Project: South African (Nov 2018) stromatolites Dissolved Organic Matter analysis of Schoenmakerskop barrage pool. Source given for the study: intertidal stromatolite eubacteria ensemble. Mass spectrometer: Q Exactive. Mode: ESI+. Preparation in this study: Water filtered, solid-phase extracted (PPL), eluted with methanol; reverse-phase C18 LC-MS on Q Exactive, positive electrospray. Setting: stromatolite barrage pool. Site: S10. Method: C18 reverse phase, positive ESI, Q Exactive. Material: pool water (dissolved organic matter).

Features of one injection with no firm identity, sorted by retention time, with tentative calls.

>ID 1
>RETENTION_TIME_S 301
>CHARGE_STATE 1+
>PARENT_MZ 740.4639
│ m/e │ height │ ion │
│ 87.0441 │ 190 │ C4H7O2+ │
│ 89.0597 │ 1000 │ C4H9O2+ (piece *CCOCCO) │
│ 131.0702 │ 50 │ C6H11O3+ │
│ 133.0859 │ 665 │ C6H13O3+ (piece *CCOCCOCCO) │
│ 177.1121 │ 187 │ C8H17O4+ (piece *CCOCCOCCOCCO) │
//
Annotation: Likely HO-PEG16-OH, OCCOCCOCCOCCOCCOCCOCCOCCOCCOCCOCCOCCOCCOCCOCCOCCO (C32H66O17, [M+NH4]+). Class: Organooxygen compounds. Confidence 0.84.
Structure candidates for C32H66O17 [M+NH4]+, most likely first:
  HO-PEG16-OH, OCCOCCOCCOCCOCCOCCOCCOCCOCCOCCOCCOCCOCCOCCOCCOCCO (0.84)
  something else (0.16)

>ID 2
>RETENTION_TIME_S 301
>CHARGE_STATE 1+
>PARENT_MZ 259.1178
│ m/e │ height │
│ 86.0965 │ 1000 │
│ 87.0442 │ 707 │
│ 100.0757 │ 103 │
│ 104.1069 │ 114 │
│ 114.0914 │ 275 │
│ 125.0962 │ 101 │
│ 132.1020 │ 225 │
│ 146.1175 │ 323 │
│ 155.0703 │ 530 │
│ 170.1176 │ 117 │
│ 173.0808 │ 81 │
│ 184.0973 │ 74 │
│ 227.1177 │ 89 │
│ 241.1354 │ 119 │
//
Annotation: Small ions: 173.0808 C8H13O4+, 155.0703 C8H11O3+, 125.0962 C8H13O+, 114.0914 C6H12NO+, 104.1069 C5H14NO+, 100.0757 C5H10NO+, 87.0442 C4H7O2+, 86.0965 C5H12N+. Commonly read as 86.0965 (leucine or isoleucine immonium), though other structures fit.

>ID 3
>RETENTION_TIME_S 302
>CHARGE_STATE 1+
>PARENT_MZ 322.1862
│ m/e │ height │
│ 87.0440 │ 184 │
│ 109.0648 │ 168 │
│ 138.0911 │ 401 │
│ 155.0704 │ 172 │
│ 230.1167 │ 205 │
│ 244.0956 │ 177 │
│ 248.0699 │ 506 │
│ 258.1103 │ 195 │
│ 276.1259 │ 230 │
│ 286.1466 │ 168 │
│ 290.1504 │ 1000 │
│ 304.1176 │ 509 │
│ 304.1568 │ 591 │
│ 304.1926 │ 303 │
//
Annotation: Tentative composition C14H28NO7+. This spectrum alone may not be enough to confirm it.

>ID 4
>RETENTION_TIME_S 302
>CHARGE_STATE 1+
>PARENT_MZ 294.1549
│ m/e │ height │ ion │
│ 87.0441 │ 1000 │ C4H7O2+ │
│ 105.0546 │ 438 │ C4H9O3+ │
│ 155.0702 │ 396 │ C8H11O3+ │
│ 173.0808 │ 405 │ C8H13O4+ │
│ 191.0913 │ 323 │ C8H15O5+ │
│ 259.1174 │ 68 │ C12H19O6+ loss of H2O + NH3 │
//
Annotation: Tentatively 3R-[3R-(3R-Hydroxybutyryloxy)-butyryloxy)buteric acid, CC(O)CC(=O)OC(C)CC(=O)OC(C)CC(=O)O (C12H20O7, [M+NH4]+). Class: Carboxylic acids and derivatives. Confidence 0.70.
Structure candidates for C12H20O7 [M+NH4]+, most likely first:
  3R-[3R-(3R-Hydroxybutyryloxy)-butyryloxy)buteric acid, CC(O)CC(=O)OC(C)CC(=O)OC(C)CC(=O)O (0.70)
  something else (0.30)

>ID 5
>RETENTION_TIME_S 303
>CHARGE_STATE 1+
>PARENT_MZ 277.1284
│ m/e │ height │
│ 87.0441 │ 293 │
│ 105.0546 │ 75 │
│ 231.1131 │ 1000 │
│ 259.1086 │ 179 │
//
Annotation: The ion is C12H21O7+. Much of the strong signal is not assigned to this ion.

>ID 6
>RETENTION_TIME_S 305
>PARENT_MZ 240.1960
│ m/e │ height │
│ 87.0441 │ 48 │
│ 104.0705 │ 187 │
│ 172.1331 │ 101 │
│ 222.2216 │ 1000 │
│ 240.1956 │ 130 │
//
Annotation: Ion C14H26NO2+, likely [M+H]+ of C14H25NO2; structure open. Much of the strong signal is not assigned to this ion.

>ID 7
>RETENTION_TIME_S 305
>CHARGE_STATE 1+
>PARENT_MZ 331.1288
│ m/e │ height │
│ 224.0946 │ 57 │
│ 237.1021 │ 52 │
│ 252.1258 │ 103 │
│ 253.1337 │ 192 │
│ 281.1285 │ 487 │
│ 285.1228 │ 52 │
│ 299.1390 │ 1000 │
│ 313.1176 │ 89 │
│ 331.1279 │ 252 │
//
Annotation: The ion is C17H19N2O5+. A better scan would help confirm this.

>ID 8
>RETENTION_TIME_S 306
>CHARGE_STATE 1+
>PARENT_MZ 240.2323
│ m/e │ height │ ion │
│ 86.0601 │ 52 │ C4H8NO+ │
│ 87.0441 │ 112 │  │
│ 104.0705 │ 421 │  │
│ 116.0705 │ 41 │  │
│ 170.1174 │ 45 │  │
│ 172.1331 │ 223 │  │
│ 222.2216 │ 1000 │ C15H28N+ loss of H2O │
│ 240.2320 │ 568 │ precursor │
//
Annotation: Tentative composition C15H30NO+. Confidence 0.85.

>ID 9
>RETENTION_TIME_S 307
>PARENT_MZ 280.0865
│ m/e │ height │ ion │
│ 91.0544 │ 42 │ C7H7+ │
│ 95.0494 │ 50 │ C6H7O+ │
│ 99.0441 │ 77 │ C5H7O2+ │
│ 181.0414 │ 48 │  │
│ 181.0757 │ 70 │  │
│ 182.0494 │ 283 │ C6H8N5S+ loss of C5H6O2 │
│ 234.0807 │ 576 │ C10H12N5S+ loss of CH2O2 │
│ 234.1139 │ 80 │  │
│ 245.1164 │ 53 │  │
│ 262.0755 │ 500 │ C11H12N5OS+ loss of H2O │
│ 262.1086 │ 123 │  │
│ 262.1460 │ 91 │  │
│ 263.1264 │ 85 │  │
│ 280.0865 │ 1000 │ precursor │
//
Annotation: Ion C11H14N5O2S+, likely [M+H]+ of C11H13N5O2S; structure open. Confidence 0.90.
Structure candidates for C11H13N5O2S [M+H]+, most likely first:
  CSc1nc(NCC=C(C)C(=O)O)c2[nH]cnc2n1 (in silico) (0.22)
  something else (0.78)

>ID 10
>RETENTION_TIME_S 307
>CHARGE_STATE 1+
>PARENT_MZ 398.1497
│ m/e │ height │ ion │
│ 182.0495 │ 529 │ C6H8N5S+ │
│ 248.0965 │ 113 │ C11H14N5S+ │
│ 266.1070 │ 1000 │ C11H16N5OS+ (piece *n1cnc2c(NCC=C(C)CO)nc(SC)nc21) │
│ 363.1429 │ 53 │  │
│ 398.1489 │ 236 │ precursor │
//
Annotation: Likely 2-Methylthioribosyl-trans-zeatin, CSc1nc(NCC=C(C)CO)c2ncn(C3OC(CO)C(O)C3O)c2n1 (C16H23N5O5S, [M+H]+). Confidence 0.70.
Structure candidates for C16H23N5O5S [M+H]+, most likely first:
  2-Methylthioribosyl-trans-zeatin, CSc1nc(NCC=C(C)CO)c2ncn(C3OC(CO)C(O)C3O)c2n1 (0.70)
  something else (0.30)

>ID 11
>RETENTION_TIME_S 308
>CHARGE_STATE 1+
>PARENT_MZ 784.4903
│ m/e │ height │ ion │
│ 87.0441 │ 181 │ C4H7O2+ │
│ 89.0598 │ 1000 │ C4H9O2+ (piece *CCOCCO) │
│ 131.0706 │ 53 │ C6H11O3+ │
│ 133.0859 │ 601 │ C6H13O3+ (piece *CCOCCOCCO) │
│ 175.0965 │ 40 │ C8H15O4+ │
│ 177.1122 │ 173 │ C8H17O4+ (piece *CCOCCOCCOCCO) │
//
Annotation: Likely HO-PEG17-OH, OCCOCCOCCOCCOCCOCCOCCOCCOCCOCCOCCOCCOCCOCCOCCOCCOCCO (C34H70O18, [M+NH4]+). Class: Organooxygen compounds. Confidence 0.87.
Structure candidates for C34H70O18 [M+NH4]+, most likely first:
  HO-PEG17-OH, OCCOCCOCCOCCOCCOCCOCCOCCOCCOCCOCCOCCOCCOCCOCCOCCOCCO (0.87)
  something else (0.13)

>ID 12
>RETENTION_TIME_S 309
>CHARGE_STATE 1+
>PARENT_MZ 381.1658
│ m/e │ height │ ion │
│ 203.0825 │ 180 │  │
│ 217.0972 │ 160 │ C12H13N2O2+ │
│ 231.0764 │ 193 │ C12H11N2O3+ │
│ 245.0923 │ 1000 │ C13H13N2O3+ │
│ 263.1032 │ 220 │ C13H15N2O4+ │
│ 273.0870 │ 462 │  │
│ 277.1183 │ 838 │ C14H17N2O4+ │
│ 291.0974 │ 919 │ C14H15N2O5+ loss of C4H10O2 │
│ 317.1389 │ 129 │  │
│ 323.1235 │ 133 │ C15H19N2O6+ loss of C3H6O │
│ 331.1287 │ 306 │ C17H19N2O5+ loss of CH6O2 │
│ 345.1323 │ 110 │  │
│ 349.1393 │ 132 │ C17H21N2O6+ loss of CH4O │
│ 363.1454 │ 296 │  │
//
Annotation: Tentative composition C18H25N2O7+. Confidence 0.65.

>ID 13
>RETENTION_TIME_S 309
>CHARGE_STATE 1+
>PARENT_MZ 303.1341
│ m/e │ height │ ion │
│ 136.0756 │ 77 │ C8H10NO+ │
│ 168.1100 │ 55 │  │
│ 209.1175 │ 59 │ C12H17O3+ loss of C4H2N2O │
│ 210.1205 │ 208 │  │
│ 214.1230 │ 53 │ C14H16NO+ loss of C2H3NO3 │
│ 229.1345 │ 172 │ C14H17N2O+ loss of C2H2O3 │
│ 243.1141 │ 187 │  │
│ 250.1520 │ 87 │  │
│ 257.1287 │ 1000 │ C15H17N2O2+ loss of CH2O2 │
│ 267.1134 │ 89 │ C16H15N2O2+ loss of 2 H2O │
│ 268.1623 │ 321 │  │
│ 271.1079 │ 62 │ C15H15N2O3+ loss of CH4O │
│ 285.1233 │ 976 │ C16H17N2O3+ loss of H2O │
│ 303.1334 │ 433 │ precursor │
//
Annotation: Tentative composition C16H19N2O4+. Confidence 0.71.

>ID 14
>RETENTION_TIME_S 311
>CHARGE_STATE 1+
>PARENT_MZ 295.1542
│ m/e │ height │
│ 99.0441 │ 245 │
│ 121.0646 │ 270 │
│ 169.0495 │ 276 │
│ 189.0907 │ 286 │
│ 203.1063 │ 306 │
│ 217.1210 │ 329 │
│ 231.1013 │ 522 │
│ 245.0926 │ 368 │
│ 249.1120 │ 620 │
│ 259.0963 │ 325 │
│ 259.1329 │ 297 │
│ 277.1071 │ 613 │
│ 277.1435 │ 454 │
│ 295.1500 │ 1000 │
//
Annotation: Precursor loses H2O to 277.1435, 2 H2O to 259.1329, C2H6O to 249.1120. Small ions: 169.0495 C8H9O4+, 121.0646 C8H9O+, 99.0441 C5H7O2+.

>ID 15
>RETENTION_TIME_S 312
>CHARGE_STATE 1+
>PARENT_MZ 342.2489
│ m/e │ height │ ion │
│ 87.0805 │ 207 │ C5H11O+ │
│ 89.0598 │ 1000 │ C4H9O2+ │
│ 99.0440 │ 171 │ C5H7O2+ │
│ 131.1067 │ 435 │ C7H15O2+ │
│ 133.0860 │ 469 │ C6H13O3+ │
│ 177.1123 │ 184 │ C8H17O4+ │
│ 193.0856 │ 179 │  │
│ 289.1435 │ 300 │  │
│ 307.1174 │ 272 │  │
│ 307.1540 │ 334 │  │
│ 324.1235 │ 169 │  │
│ 324.2098 │ 166 │  │
│ 325.1273 │ 172 │  │
│ 325.2220 │ 404 │ C15H33O7+ loss of NH3 │
//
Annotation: Tentative composition C15H36NO7+. Confidence 0.53.

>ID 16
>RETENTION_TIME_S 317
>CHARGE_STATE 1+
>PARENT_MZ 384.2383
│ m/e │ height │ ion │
│ 89.0598 │ 685 │ C4H9O2+ │
│ 103.0754 │ 1000 │ C5H11O2+ │
│ 109.0648 │ 540 │ C7H9O+ │
│ 159.1015 │ 462 │ C8H15O3+ │
│ 163.1116 │ 690 │ C11H15O+ │
│ 297.1906 │ 961 │  │
│ 303.1223 │ 467 │  │
│ 303.1591 │ 475 │ C18H23O4+ loss of C2H11NO2 │
│ 321.1335 │ 629 │  │
│ 331.1540 │ 581 │  │
│ 349.1278 │ 863 │  │
│ 349.1651 │ 833 │  │
│ 367.1374 │ 489 │  │
│ 367.1755 │ 440 │  │
//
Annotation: Tentative composition C20H34NO6+. Confidence 0.77.

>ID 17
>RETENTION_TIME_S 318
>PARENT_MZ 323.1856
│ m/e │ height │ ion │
│ 85.0285 │ 275 │ C4H5O2+ │
│ 99.0441 │ 164 │ C5H7O2+ │
│ 109.0648 │ 178 │ C7H9O+ │
│ 123.0804 │ 156 │ C8H11O+ │
│ 151.0753 │ 343 │ C9H11O2+ │
│ 165.0909 │ 269 │ C10H13O2+ │
│ 189.1274 │ 253 │ C13H17O+ │
│ 203.1431 │ 161 │ C14H19O+ │
│ 207.1378 │ 573 │ C13H19O2+ │
│ 221.1534 │ 176 │ C14H21O2+ │
│ 231.1012 │ 163 │  │
│ 247.1330 │ 278 │ C15H19O3+ loss of C3H8O2 │
│ 287.1642 │ 274 │ C18H23O3+ loss of 2 H2O │
│ 305.1760 │ 1000 │  │
//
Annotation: Ion C18H27O5+, likely [M+H]+ of C18H26O5; structure open. Confidence 0.89.

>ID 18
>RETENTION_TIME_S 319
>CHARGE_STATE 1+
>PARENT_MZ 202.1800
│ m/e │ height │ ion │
│ 90.0549 │ 261 │ C3H8NO2+ │
│ 142.1590 │ 436 │ C9H20N+ loss of C2H4O2 │
│ 202.1799 │ 1000 │ precursor │
//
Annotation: Ion C11H24NO2+, likely [M+H]+ of C11H23NO2; structure open. Confidence 0.85.

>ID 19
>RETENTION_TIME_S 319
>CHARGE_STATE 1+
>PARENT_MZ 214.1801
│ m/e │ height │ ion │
│ 84.0445 │ 66 │ C4H6NO+ │
│ 94.0652 │ 64 │ C6H8N+ │
│ 95.0856 │ 48 │ C7H11+ │
│ 102.0551 │ 54 │ C4H8NO2+ │
│ 116.0706 │ 1000 │ C5H10NO2+ loss of C7H14 │
│ 123.0805 │ 63 │  │
│ 124.0757 │ 187 │  │
│ 150.0905 │ 210 │  │
│ 151.0754 │ 131 │  │
│ 179.0704 │ 42 │  │
│ 182.1175 │ 330 │  │
│ 197.0800 │ 45 │  │
│ 197.1175 │ 51 │  │
│ 214.1803 │ 200 │ precursor │
//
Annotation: Tentatively 1-heptan-2-ylpyrrolidine-2-carboxylic acid, CCCCCC(C)N1CCCC1C(=O)O (C12H23NO2, [M+H]+). Confidence 0.54.
Structure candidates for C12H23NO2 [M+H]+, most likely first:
  1-heptan-2-ylpyrrolidine-2-carboxylic acid, CCCCCC(C)N1CCCC1C(=O)O (0.54)
  something else (0.46)

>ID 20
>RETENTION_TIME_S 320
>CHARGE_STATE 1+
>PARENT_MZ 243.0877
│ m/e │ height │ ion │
│ 107.0855 │ 22 │  │
│ 109.1012 │ 111 │  │
│ 121.1011 │ 15 │  │
│ 147.1167 │ 30 │  │
│ 149.0961 │ 22 │  │
│ 165.1274 │ 24 │  │
│ 172.0869 │ 154 │ C10H10N3+ loss of C2HNO2 │
│ 189.1273 │ 21 │  │
│ 198.0658 │ 22 │ C11H8N3O+ loss of CH3NO │
│ 200.0817 │ 32 │ C11H10N3O+ loss of HNCO │
│ 207.1380 │ 35 │  │
│ 216.0768 │ 149 │ C11H10N3O2+ loss of HCN │
│ 225.1484 │ 38 │  │
│ 243.0877 │ 1000 │ precursor │
//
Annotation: Likely lumichrome, Cc1cc2nc3[nH]c(=O)[nH]c(=O)c3nc2cc1C or a close isomer (C12H10N4O2, [M+H]+). Confidence 0.86.
Structure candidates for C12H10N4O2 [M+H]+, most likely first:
  lumichrome, Cc1cc2nc3[nH]c(=O)[nH]c(=O)c3nc2cc1C (0.13)
  something else (0.87)

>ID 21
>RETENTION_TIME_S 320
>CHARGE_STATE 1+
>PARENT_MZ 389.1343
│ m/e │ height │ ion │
│ 220.0582 │ 315 │  │
│ 227.0828 │ 77 │  │
│ 241.0967 │ 109 │ C14H13N2O2+ │
│ 255.1137 │ 182 │ C15H15N2O2+ │
│ 269.0909 │ 79 │  │
│ 273.1233 │ 88 │ C15H17N2O3+ │
│ 283.1075 │ 422 │ C16H15N2O3+ │
│ 295.1079 │ 87 │ C17H15N2O3+ loss of C2H6O4 │
│ 311.1014 │ 317 │  │
│ 313.1173 │ 98 │ C17H17N2O4+ loss of C2H4O3 │
│ 329.1128 │ 1000 │ C17H17N2O5+ loss of C2H4O2 │
│ 339.0962 │ 72 │  │
│ 357.1076 │ 592 │ C18H17N2O6+ loss of CH4O │
│ 371.1530 │ 114 │  │
//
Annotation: Tentative composition C19H21N2O7+. Confidence 0.61.

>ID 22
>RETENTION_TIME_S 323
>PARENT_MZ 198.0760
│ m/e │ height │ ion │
│ 86.0601 │ 75 │ C4H8NO+ │
│ 92.0495 │ 49 │ C6H6N+ │
│ 110.1045 │ 58 │  │
│ 114.0550 │ 64 │ C5H8NO2+ loss of C4H4O2 │
│ 120.0443 │ 75 │ C7H6NO+ loss of C2H6O3 │
│ 152.0706 │ 1000 │ C8H10NO2+ loss of CH2O2 │
│ 152.1055 │ 54 │  │
│ 155.1065 │ 57 │  │
│ 156.1101 │ 265 │  │
│ 180.0654 │ 40 │ C9H10NO3+ loss of H2O │
│ 180.1112 │ 50 │  │
│ 198.0756 │ 71 │ precursor │
//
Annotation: Ion C9H12NO4+, likely [M+H]+ of C9H11NO4; structure open. Confidence 0.80.

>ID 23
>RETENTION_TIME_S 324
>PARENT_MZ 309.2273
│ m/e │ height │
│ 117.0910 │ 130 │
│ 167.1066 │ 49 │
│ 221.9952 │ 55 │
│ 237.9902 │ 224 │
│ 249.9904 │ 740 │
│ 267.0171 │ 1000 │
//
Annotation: Tentative composition C15H33O6+. Much of the strong signal is not assigned to this ion.

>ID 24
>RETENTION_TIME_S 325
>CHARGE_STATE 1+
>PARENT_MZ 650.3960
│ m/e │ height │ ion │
│ 87.0441 │ 1000 │ C4H7O2+ │
│ 89.0597 │ 251 │ C4H9O2+ │
│ 131.0706 │ 43 │ C6H11O3+ │
│ 133.0858 │ 192 │ C6H13O3+ │
│ 177.1121 │ 52 │ C8H17O4+ │
//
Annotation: Likely CC(=O)OCCOCCOCCOCCOCCOCCOCCOCCOCCOCCOCCOCCOCCO (C28H56O15, [M+NH4]+). Class: Carboxylic acids and derivatives. Confidence 0.75.
Structure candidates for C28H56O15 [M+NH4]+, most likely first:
  CC(=O)OCCOCCOCCOCCOCCOCCOCCOCCOCCOCCOCCOCCOCCO (0.75)
  something else (0.25)

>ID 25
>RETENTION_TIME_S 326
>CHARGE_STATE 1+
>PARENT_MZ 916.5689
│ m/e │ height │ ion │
│ 86.0965 │ 45 │  │
│ 87.0440 │ 202 │ C4H7O2+ │
│ 89.0598 │ 1000 │ C4H9O2+ (piece *CCOCCO) │
│ 117.0909 │ 60 │ C6H13O2+ │
│ 131.0702 │ 87 │ C6H11O3+ │
│ 133.0857 │ 699 │ C6H13O3+ (piece *CCOCCOCCO) │
│ 174.1326 │ 47 │  │
│ 175.0963 │ 54 │ C8H15O4+ │
│ 177.1120 │ 181 │ C8H17O4+ (piece *CCOCCOCCOCCO) │
│ 220.1793 │ 58 │  │
│ 444.5324 │ 61 │  │
│ 457.3297 │ 60 │ C29H45O4+ │
│ 516.1139 │ 62 │  │
│ 718.6295 │ 58 │  │
//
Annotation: Likely OCCOCCOCCOCCOCCOCCOCCOCCOCCOCCOCCOCCOCCOCCOCCOCCOCCOCCOCCOCCO (C40H82O21, [M+NH4]+). Class: Organooxygen compounds. Confidence 0.76.
Structure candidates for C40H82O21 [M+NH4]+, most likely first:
  OCCOCCOCCOCCOCCOCCOCCOCCOCCOCCOCCOCCOCCOCCOCCOCCOCCOCCOCCOCCO (0.76)
  something else (0.24)

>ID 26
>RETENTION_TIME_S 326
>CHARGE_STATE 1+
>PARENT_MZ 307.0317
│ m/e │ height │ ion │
│ 219.9996 │ 46 │ C9H6N3S2+ loss of C3H5NO2 │
│ 235.9946 │ 197 │ C9H6N3OS2+ loss of C3H5NO │
│ 247.9945 │ 652 │ C10H6N3OS2+ loss of C2H5NO │
│ 265.0210 │ 1000 │ C10H9N4OS2+ loss of C2H2O │
│ 307.0315 │ 134 │ precursor │
//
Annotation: Tentative composition C12H11N4O2S2+. Confidence 0.54.

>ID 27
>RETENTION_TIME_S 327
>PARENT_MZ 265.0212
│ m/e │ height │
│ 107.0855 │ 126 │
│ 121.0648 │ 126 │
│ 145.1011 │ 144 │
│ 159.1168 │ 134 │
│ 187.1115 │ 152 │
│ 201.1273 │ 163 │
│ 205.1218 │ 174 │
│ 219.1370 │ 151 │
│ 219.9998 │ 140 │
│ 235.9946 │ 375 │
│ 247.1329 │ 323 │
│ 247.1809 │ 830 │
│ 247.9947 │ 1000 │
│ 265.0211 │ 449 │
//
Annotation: Precursor loses NH3 to 247.9947, CH3NO to 219.9998.

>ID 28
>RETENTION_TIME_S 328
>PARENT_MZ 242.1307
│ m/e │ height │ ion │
│ 168.0574 │ 1000 │ C9H11ClN+ loss of C4H10O │
│ 186.0496 │ 111 │  │
│ 186.0680 │ 339 │ C9H13ClNO+ loss of C4H8 │
│ 224.2284 │ 81 │  │
│ 242.1306 │ 146 │ precursor │
//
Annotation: Tentatively threo-Dihydrobupropion, CC(NC(C)(C)C)C(O)c1cccc(Cl)c1 (C13H20ClNO, [M+H]+). Confidence 0.69.
Structure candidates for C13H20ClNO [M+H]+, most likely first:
  threo-Dihydrobupropion, CC(NC(C)(C)C)C(O)c1cccc(Cl)c1 (0.69)
  something else (0.31)

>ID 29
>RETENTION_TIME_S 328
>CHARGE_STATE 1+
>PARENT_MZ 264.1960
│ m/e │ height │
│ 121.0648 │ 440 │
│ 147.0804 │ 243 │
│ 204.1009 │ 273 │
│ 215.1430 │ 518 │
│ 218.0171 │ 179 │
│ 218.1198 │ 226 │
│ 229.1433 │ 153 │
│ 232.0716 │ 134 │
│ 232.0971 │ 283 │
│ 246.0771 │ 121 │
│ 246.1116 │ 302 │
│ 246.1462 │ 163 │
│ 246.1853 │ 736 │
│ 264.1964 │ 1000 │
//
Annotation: Precursor loses H2O to 246.1853. Candidate ion formulas, none certain: C16H26NO2+, score 0.78. If C16H26NO2+: assigned ions: 246.1853 C16H24NO+, 215.1430 C15H19O+, 147.0804 C10H11O+, 121.0648 C8H9O+. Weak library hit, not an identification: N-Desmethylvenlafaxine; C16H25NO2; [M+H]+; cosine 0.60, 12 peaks.
